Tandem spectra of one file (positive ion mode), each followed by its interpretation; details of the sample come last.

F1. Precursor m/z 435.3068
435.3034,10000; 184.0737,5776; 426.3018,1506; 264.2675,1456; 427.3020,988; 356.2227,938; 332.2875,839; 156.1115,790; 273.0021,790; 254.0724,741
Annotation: Unassigned. Eluted at 788 s.

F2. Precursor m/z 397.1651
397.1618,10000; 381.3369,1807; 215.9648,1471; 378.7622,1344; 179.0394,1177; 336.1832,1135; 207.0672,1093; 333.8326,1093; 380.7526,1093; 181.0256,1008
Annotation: Ion formula probably C22H22N4NaO2+. This ion alone may not settle the call. Eluted at 643 s.

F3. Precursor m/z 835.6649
835.6657,10000 <C47H93N2NaO6P+ (precursor)>; 184.0743,7539 <C12H10NO+>; 776.5888,4536 <C44H84NNaO6P+ loss of C3H9N>; 651.5332,3867; 653.5515,3406; 207.9958,2603 <C3H8NNaO6P+>; 655.5649,2468; 146.9811,2246 <C2H5NaO4P+>; 652.6019,2014; 777.5939,1854
Annotation: Ion formula probably C47H93N2NaO6P+. Likely class: Sphingolipids. Eluted at 776 s.

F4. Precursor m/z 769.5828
184.0728,10000 <C5H15NO4P+>; 627.5327,3730; 629.5500,2837; 769.5934,2251; 709.5110,2030 <C41H74O7P+ loss of C2H8N2>; 146.9803,1116; 563.5377,1075; 630.5614,1045; 628.5383,925; 185.0766,674
Annotation: Probably SM 38:4;O3, C43H81N2O7P, as [M+H]+. Eluted at 737 s.

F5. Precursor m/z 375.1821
375.1815,10000 <C22H23N4O2+ (precursor)>; 120.0812,1628 <C8H10N+>; 121.0880,1584 <C8H11N+•>; 133.0762,751 <C8H9N2+>; 254.0916,471 <C14H12N3O2+>; 357.1753,323; 171.0896,296; 200.0936,247 <C12H12N2O+•>; 306.1384,247; 256.1120,225 <C19H14N+>
Annotation: Ion formula probably C22H23N4O2+. Eluted at 638 s.
Candidates for C22H22N4O2 [M+H]+, with the chance of each: Cc1ccc(N=Nc2cc(N=Nc3ccc(C)c(C)c3)c(O)cc2O)c(C)c1, p=0.29 | 4,6-bis[(2,4-dimethylphenyl)diazenyl]benzene-1,3-diol, Cc1ccc(N=Nc2cc(N=Nc3ccc(C)cc3C)c(O)cc2O)c(C)c1, p=0.06 | not listed, p=0.65

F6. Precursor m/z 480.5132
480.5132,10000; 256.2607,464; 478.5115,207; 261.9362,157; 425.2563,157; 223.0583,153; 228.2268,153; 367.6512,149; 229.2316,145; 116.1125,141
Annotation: Ion formula probably C32H66NO+. Eluted at 766 s.

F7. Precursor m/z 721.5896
184.0740,10000; 721.5988,1240; 577.5129,1129; 185.0776,646; 576.5104,563 <C33H71NO4P+>; 125.0028,451
Annotation: Ion C39H82N2O7P+, likely [M+H]+ of C39H81N2O7P; structure open. Eluted at 693 s.

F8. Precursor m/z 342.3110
282.2787,10000 <C18H36NO+ loss of CH4N2O>; 283.2765,1609; 282.2466,1304; 87.8713,815; 247.2414,815 <C18H31+ loss of CH9N3O2>; 84.0807,794 <C5H10N+>; 154.1374,794; 142.1253,733; 121.1017,713 <C9H13+>; 128.1063,591 <C7H14NO+>
Annotation: Ion formula probably C19H40N3O2+. Eluted at 627 s.
Candidates for C19H39N3O2 [M+H]+, with the chance of each: 2-[(E,2R,3S)-1,3-dihydroxyoctadec-4-en-2-yl]guanidine, CCCCCCCCCCCCCC=CC(O)C(CO)N=C(N)N, p=0.38 | 18-(diaminomethylideneamino)octadecanoic acid, NC(N)=NCCCCCCCCCCCCCCCCCC(=O)O, p=0.05 | not listed, p=0.57

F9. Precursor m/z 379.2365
251.0817,10000 <C15H11N2O2+>; 379.2381,7407 <C24H31N2O2+ (precursor)>; 308.1506,3096 <C19H20N2O2+•>; 252.0876,1702; 223.0866,1526 <C14H11N2O+>; 309.1602,709 <C19H21N2O2+ loss of C5H10>; 310.1616,581
Annotation: Tentatively 1,4-bis(pentylamino)anthracene-9,10-dione, CCCCCNc1ccc(NCCCCC)c2c1C(=O)c1ccccc1C2=O or a related isomer (C24H30N2O2, [M+H]+). Likely class: Anthracenes. Eluted at 690 s.
Candidates for C24H30N2O2 [M+H]+, with the chance of each: 1,4-bis(pentylamino)anthracene-9,10-dione, CCCCCNc1ccc(NCCCCC)c2c1C(=O)c1ccccc1C2=O, p=0.42 | 1,4-bis(3-methylbutylamino)anthracene-9,10-dione, CC(C)CCNc1ccc(NCCC(C)C)c2c1C(=O)c1ccccc1C2=O, p=0.10 | not listed, p=0.48

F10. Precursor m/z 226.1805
226.1801,10000 <C13H24NO2+ (precursor)>; 209.1529,3694 <C13H21O2+ loss of NH3>; 173.1332,2571; 191.1448,1938; 208.1702,1526 <C13H22NO+ loss of H2O>; 81.0695,1382 <C6H9+>; 163.1473,748 <C12H19+ loss of CH5NO2>; 174.1332,739; 147.1193,720; 121.0993,672
Annotation: Ion formula probably C13H24NO2+. Eluted at 649 s.

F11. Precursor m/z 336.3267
336.3237,10000 <C22H42NO+ (precursor)>; 319.3007,7822 <C22H39O+ loss of NH3>; 97.1017,2177 <C7H13+>; 95.0836,2083; 301.2910,2083; 193.1606,1501; 226.2163,1313 <C14H28NO+>; 249.2237,1295; 320.3082,1295; 198.1833,1107 <C12H24NO+>
Annotation: Ion formula probably C22H42NO+. Eluted at 680 s.

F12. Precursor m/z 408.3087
250.1806,10000 <C15H24NO2+>; 221.1746,6748 <C11H25O4+>; 266.1728,2183 <C15H24NO3+>; 184.0846,1945; 222.1831,1865 <C14H24NO+>; 251.1963,1707; 398.3373,1587; 406.3033,1508; 137.0821,1310 <C8H11NO+•>; 137.0616,1190
Annotation: Ion formula probably C24H42NO4+. This scan alone may not settle the call. Eluted at 651 s.

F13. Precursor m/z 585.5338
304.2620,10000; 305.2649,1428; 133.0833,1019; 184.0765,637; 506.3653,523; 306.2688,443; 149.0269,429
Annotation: Candidate ion formulas, none certain: C38H69N2O2+, score 0.15. Eluted at 627 s.

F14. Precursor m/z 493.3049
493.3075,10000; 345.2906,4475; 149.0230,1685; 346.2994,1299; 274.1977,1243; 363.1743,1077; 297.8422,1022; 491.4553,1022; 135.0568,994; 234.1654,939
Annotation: Ion formula probably C30H41N2O4+. This scan alone may not settle the call. Eluted at 652 s.

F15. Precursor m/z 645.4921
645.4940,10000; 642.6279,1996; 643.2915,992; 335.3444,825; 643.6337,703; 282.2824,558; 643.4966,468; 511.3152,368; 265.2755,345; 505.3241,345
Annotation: Ion formula probably C34H70NaO9+. This ion alone may not settle the call. Eluted at 728 s.

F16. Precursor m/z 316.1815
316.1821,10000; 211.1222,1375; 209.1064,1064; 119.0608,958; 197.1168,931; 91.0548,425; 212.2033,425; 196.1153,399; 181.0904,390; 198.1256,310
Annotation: Ion formula probably C21H22N3+. Eluted at 637 s.

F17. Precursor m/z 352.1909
352.1915,10000 <C22H26NO3+ (precursor)>; 240.0656,9297 <C14H10NO3+>; 241.0682,1178
Annotation: Ion formula probably C22H26NO3+. This scan alone may not settle the call. Eluted at 645 s.

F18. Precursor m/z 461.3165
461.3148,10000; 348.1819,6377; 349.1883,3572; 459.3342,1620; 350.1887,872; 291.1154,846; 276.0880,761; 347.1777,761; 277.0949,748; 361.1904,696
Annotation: Candidate ion formulas, none certain: C30H41N2O2+, score 0.18. Eluted at 766 s.

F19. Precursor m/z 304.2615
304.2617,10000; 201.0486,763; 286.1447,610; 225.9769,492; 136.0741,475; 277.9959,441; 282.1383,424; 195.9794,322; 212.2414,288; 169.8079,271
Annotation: Ion formula C18H35NNaO+; adduct and structure open. This ion alone may not settle the call. Eluted at 618 s.

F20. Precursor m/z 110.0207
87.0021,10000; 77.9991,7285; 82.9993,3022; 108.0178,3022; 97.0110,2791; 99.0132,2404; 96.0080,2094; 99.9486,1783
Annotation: Unassigned. Eluted at 873 s.

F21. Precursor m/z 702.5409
184.0731,10000 <C5H15NO4P+>; 702.5418,6768 <C39H77NO7P+ (precursor)>; 339.2878,3879 <C21H39O3+>; 313.2690,3098; 561.5249,1517 <C37H69O3+>; 314.2753,1294; 364.2520,1294; 462.3014,883; 390.2735,784 <C20H41NO4P+>; 700.5286,784
Annotation: Ion formula probably C39H77NO7P+. Likely class: Glycerophospholipids. Eluted at 724 s.

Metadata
Source: Mus musculus
Mass spectrometer: maXis
Health: autism spectrum disorder model
Study: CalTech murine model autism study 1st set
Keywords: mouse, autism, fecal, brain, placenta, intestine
